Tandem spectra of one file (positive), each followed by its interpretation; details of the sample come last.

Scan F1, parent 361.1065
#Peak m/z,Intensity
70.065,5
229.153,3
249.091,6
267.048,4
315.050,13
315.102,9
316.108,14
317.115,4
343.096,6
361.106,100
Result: Losses from the precursor: H2O to 343.096, CO2 to 317.115. By mass alone: 70.065 C4H8N+. Possible markers: 70.065 (proline immonium). Observed at 397 s.

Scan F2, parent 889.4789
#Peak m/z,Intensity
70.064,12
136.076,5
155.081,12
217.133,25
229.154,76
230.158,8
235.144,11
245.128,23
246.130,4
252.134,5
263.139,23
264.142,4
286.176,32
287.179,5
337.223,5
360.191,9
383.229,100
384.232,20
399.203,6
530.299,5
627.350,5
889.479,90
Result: Tentatively CCC(C)C(NC(=O)C1CCCN1C(=O)CNC(=O)C1CCCN1C(=O)C(Cc1ccccc1)NC(=O)C1CCCN1C(=O)C(Cc1ccc(O)cc1)NC(=O)C(N)C(C)C)C(=O)O or a related isomer (C46H64N8O10, [M+H]+). Class: Carboxylic acids and derivatives. Observed at 398 s.
Candidates for C46H64N8O10 [M+H]+, with the chance of each: CCC(C)C(NC(=O)C1CCCN1C(=O)CNC(=O)C1CCCN1C(=O)C(Cc1ccccc1)NC(=O)C1CCCN1C(=O)C(Cc1ccc(O)cc1)NC(=O)C(N)C(C)C)C(=O)O, p=0.38; other, p=0.62
Annotated peaks: 70.064 C4H8N+; 136.076 C8H10NO+; 155.081 C7H11N2O2+; 217.133 C13H17N2O+; 229.154 C11H21N2O3+; 235.144 C13H19N2O2+; 245.128 C14H17N2O2+; 252.134 C12H18N3O3+; 263.139 C14H19N2O3+; 337.223 C17H29N4O3+; 889.479 C46H65N8O10+ precursor

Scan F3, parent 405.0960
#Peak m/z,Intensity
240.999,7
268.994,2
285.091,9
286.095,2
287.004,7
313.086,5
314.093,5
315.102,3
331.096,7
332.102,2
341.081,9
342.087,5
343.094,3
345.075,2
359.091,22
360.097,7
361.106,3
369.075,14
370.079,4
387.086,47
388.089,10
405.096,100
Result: Likely formula C23H16O7 ([M+H]+, ion C23H17O7+). Observed at 398 s.
Annotated peaks: 285.091 C20H13O2+; 313.086 C21H13O3+; 314.093 C21H14O3+•; 331.096 C21H15O4+; 341.081 C22H13O4+; 342.087 C22H14O4+•; 343.094 C22H15O4+; 359.091 C22H15O5+; 361.106 C22H17O5+; 369.075 C23H13O5+; 387.086 C23H15O6+; 405.096 C23H17O7+ precursor

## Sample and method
Species: Burkholderia cenocepacia
Acquired on: impact II
Method: positive mode, impact II
Strain: J2315
Extract: C18 SPE
Medium: M9 minimal medium
Genotype: wild type
Project: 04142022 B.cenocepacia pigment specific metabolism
